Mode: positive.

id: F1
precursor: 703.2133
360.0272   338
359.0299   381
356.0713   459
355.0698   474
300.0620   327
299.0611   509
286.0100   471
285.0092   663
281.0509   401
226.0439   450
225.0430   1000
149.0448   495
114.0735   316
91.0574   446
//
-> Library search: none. Formula: undetermined. RT = 0.7 min CE 50.

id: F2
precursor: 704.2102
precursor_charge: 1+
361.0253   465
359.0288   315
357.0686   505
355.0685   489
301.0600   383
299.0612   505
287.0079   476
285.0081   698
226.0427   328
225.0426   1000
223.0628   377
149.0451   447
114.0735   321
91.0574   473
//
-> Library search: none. Formula: undetermined. RT = 0.7 min CE 50.

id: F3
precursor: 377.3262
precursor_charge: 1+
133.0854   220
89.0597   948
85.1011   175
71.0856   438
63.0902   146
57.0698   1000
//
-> [M+H]+ of C21H44O5; a weak lead is 2-[2-[2-(2-tridecoxyethoxy)ethoxy]ethoxy]ethanol, CCCCCCCCCCCCCOCCOCCOCCOCCO or something close to it. Class: Organooxygen compounds. Estimated probability 0.56. RT = 0.7 min CE 50.
Chance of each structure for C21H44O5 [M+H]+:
- 2-[2-[2-(2-tridecoxyethoxy)ethoxy]ethoxy]ethanol, CCCCCCCCCCCCCOCCOCCOCCOCCO: 0.56
- none of these: 0.44
Peaks:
- m/z 57.0698 C4H9+
- m/z 71.0856 C5H11+
- m/z 85.1011 C6H13+

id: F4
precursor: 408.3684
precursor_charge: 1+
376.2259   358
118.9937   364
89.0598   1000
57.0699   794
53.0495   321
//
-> [M+NH4]+ of C22H46O5; a weak lead is 2-[2-[2-(2-tetradecoxyethoxy)ethoxy]ethoxy]ethanol, CCCCCCCCCCCCCCOCCOCCOCCOCCO or something close to it. A better scan would help confirm this. Estimated probability 0.66. RT = 0.7 min CE 50.
Chance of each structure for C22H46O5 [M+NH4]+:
- 2-[2-[2-(2-tetradecoxyethoxy)ethoxy]ethoxy]ethanol, CCCCCCCCCCCCCCOCCOCCOCCOCCO: 0.66
- none of these: 0.34
Peaks:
- m/z 57.0699 C4H9+

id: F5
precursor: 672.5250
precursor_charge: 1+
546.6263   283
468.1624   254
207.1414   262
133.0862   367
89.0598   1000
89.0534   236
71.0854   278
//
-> Best ion formula, uncertain: C34H74NO11+. Estimated probability 0.69. RT = 0.7 min CE 50.
Chance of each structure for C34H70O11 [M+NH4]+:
- CCCCCCCCCCCCCCOCCOCCOCCOCCOCCOCCOCCOCCOCCOCCO: 0.22
- CCCCCCCOCCOCCOCCOCCOCCOCCOCCOCCOCCOCCOCCCCCCC: 0.03
- none of these: 0.75
Peaks:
- m/z 71.0854 C5H11+
- m/z 89.0598 C4H9O2+
- m/z 133.0862 C6H13O3+

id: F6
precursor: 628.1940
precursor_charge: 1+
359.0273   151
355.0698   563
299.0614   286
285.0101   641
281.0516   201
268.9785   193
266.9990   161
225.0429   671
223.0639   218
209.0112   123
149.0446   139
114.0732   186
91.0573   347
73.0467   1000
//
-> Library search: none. Formula: undetermined. RT = 0.8 min CE 50.

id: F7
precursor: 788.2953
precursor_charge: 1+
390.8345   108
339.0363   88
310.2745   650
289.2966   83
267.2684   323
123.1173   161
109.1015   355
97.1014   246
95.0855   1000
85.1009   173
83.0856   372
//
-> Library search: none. Formula: undetermined. RT = 0.8 min CE 50.

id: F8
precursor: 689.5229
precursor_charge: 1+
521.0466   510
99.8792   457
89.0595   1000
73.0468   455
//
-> Composition C34H74NO12+; not identified further. The selected precursor is its M+1 isotope peak. RT = 0.8 min CE 50.

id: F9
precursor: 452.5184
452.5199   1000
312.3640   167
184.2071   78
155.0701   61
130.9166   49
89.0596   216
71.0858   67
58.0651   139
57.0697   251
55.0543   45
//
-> [M]+ of C31H66N; a weak lead is tris-decyl(methyl)azanium, CCCCCCCCCC[N+](C)(CCCCCCCCCC)CCCCCCCCCC or something close to it. The spectrum may be mixed. RT = 0.8 min CE 50.

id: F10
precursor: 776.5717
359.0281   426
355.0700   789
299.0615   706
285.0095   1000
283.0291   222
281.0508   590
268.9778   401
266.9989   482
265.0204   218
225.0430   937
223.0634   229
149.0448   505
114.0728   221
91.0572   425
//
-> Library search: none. Formula: undetermined. The spectrum may be mixed. RT = 0.8 min CE 50.

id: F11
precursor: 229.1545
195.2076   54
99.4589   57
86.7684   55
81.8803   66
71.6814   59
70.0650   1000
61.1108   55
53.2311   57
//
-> Best ion formula, uncertain: C11H21N2O3+. Estimated probability 0.72. RT = 0.8 min CE 50.
Peaks:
- m/z 70.0650 C4H8N+

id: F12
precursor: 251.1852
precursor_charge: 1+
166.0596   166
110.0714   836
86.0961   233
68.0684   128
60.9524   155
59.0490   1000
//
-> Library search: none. Formula: undetermined. RT = 0.8 min CE 50.

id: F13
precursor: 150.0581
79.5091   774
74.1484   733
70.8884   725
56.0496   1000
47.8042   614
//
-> Composition C5H12NO2S+; not identified further. A better scan would help confirm this. Some main peaks are unassigned, so the spectrum may be mixed. RT = 0.8 min CE 50.

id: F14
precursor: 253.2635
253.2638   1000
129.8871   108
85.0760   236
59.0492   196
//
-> Best ion formula, uncertain: C16H33N2+. RT = 0.8 min CE 50.

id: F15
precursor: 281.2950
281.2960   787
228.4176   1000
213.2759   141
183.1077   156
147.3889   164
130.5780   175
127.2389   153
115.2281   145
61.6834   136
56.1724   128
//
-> Best ion formula, uncertain: C18H37N2+. Possibly formed in the source. Some main peaks are unassigned, so the spectrum may be mixed. RT = 0.8 min CE 50.

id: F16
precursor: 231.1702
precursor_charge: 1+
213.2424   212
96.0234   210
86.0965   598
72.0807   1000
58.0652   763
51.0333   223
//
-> Best ion formula, uncertain: C11H23N2O3+. Class: Carboxylic acids and derivatives. Estimated probability 0.81. RT = 0.8 min CE 50.
Chance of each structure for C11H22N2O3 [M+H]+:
- Valylleucine, CC(C)CC(NC(=O)C(N)C(C)C)C(=O)O: 0.16
- none of these: 0.84
Peaks:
- m/z 58.0652 C3H8N+
- m/z 72.0807 C4H10N+
- m/z 86.0965 C5H12N+

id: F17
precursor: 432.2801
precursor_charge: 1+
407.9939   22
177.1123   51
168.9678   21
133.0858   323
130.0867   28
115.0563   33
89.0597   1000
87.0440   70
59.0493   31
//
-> [M+NH4]+ of C18H38O10, probably Nonaethylene glycol, OCCOCCOCCOCCOCCOCCOCCOCCOCCO. Estimated probability 0.86. RT = 0.8 min CE 50.
Chance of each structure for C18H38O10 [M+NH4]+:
- Nonaethylene glycol, OCCOCCOCCOCCOCCOCCOCCOCCOCCO: 0.86
- none of these: 0.14
Peaks:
- m/z 87.0440 C4H7O2+
- m/z 89.0597 C4H9O2+ (*CCOCCO)
- m/z 133.0858 C6H13O3+ (*CCOCCOCCO)
- m/z 177.1123 C8H17O4+ (*CCOCCOCCOCCO)

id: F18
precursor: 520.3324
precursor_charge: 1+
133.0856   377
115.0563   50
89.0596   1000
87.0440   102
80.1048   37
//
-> Tentatively undecaethylene glycol, OCCOCCOCCOCCOCCOCCOCCOCCOCCOCCOCCO (C22H46O12, [M+NH4]+). Class: Organooxygen compounds. Estimated probability 0.57. RT = 0.8 min CE 50.
Chance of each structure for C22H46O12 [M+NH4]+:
- undecaethylene glycol, OCCOCCOCCOCCOCCOCCOCCOCCOCCOCCOCCO: 0.57
- none of these: 0.43
Peaks:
- m/z 87.0440 C4H7O2+
- m/z 89.0596 C4H9O2+
- m/z 133.0856 C6H13O3+

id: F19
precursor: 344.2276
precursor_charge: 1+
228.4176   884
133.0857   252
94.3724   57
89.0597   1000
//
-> [M+NH4]+ of C14H30O8: heptaethylene glycol, OCCOCCOCCOCCOCCOCCOCCO. Class: Organooxygen compounds. Estimated probability 0.97. RT = 0.9 min CE 50.
Chance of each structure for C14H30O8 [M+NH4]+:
- heptaethylene glycol, OCCOCCOCCOCCOCCOCCOCCO: 0.97
- none of these: 0.03
Peaks:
- m/z 89.0597 C4H9O2+ (*CCOCCO)
- m/z 133.0857 C6H13O3+ (*CCOCCOCCO)

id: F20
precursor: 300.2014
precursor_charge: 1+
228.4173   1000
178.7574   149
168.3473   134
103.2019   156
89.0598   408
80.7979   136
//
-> Composition C12H30NO7+; not identified further. Another ion of the same compound would help confirm this. Some main peaks are unassigned, so the spectrum may be mixed. RT = 0.9 min CE 50.

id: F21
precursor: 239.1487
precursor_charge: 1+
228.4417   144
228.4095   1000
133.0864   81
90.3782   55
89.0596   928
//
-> Composition C10H23O6+; not identified further. A better scan would help confirm this. Some main peaks are unassigned, so the spectrum may be mixed. RT = 0.9 min CE 50.

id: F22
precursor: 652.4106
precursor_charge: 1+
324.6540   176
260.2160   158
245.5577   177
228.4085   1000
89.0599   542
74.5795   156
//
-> Best ion formula, uncertain: C28H62NO15+. Some main peaks are unassigned, so the spectrum may be mixed. RT = 0.9 min CE 50.

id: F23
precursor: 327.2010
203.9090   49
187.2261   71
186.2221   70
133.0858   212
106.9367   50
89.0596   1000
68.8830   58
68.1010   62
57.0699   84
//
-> Tentatively heptaethylene glycol, OCCOCCOCCOCCOCCOCCOCCO (C14H30O8, [M+H]+). Class: Organooxygen compounds. Estimated probability 0.64. RT = 0.9 min CE 50.
Chance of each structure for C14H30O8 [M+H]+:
- heptaethylene glycol, OCCOCCOCCOCCOCCOCCOCCO: 0.64
- none of these: 0.36
Peaks:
- m/z 57.0699 C4H9+
- m/z 89.0596 C4H9O2+
- m/z 133.0858 C6H13O3+

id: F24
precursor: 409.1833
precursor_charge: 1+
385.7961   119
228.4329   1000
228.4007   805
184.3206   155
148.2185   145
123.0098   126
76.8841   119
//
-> Composition C16H34KO9+; not identified further. Another ion of the same compound would help confirm this. Some main peaks are unassigned, so the spectrum may be mixed. RT = 0.9 min CE 50.

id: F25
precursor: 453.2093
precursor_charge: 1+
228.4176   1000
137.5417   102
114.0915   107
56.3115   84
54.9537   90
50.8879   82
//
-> Composition C18H38KO10+; not identified further. Another ion of the same compound would help confirm this. Some main peaks are unassigned, so the spectrum may be mixed. RT = 0.9 min CE 50.

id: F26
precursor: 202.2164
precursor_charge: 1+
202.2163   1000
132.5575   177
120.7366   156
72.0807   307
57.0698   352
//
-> Composition C12H28NO+; not identified further. A better scan would help confirm this. Estimated probability 0.96. RT = 0.9 min CE 50.
Peaks:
- m/z 57.0698 C4H9+
- m/z 72.0807 C4H10N+
- m/z 202.2163 C12H28NO+ (precursor)

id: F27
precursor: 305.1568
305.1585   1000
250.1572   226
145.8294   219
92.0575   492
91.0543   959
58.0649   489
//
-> Composition C12H26NaO7+; not identified further. Another ion of the same compound would help confirm this. RT = 0.9 min CE 50.

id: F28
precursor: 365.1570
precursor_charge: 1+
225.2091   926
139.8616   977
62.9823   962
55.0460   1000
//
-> Composition C14H30KO8+; not identified further. Another ion of the same compound would help confirm this. Some main peaks are unassigned, so the spectrum may be mixed. RT = 0.9 min CE 50.

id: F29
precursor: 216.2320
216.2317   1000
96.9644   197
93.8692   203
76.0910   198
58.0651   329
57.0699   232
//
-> Composition C13H30NO+; not identified further. RT = 0.9 min CE 50.

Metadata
Mass spectrometer: Thermo Orbitrap Exploris 240
Sample metadata: run type: blank; material: Bacterial cells
Project: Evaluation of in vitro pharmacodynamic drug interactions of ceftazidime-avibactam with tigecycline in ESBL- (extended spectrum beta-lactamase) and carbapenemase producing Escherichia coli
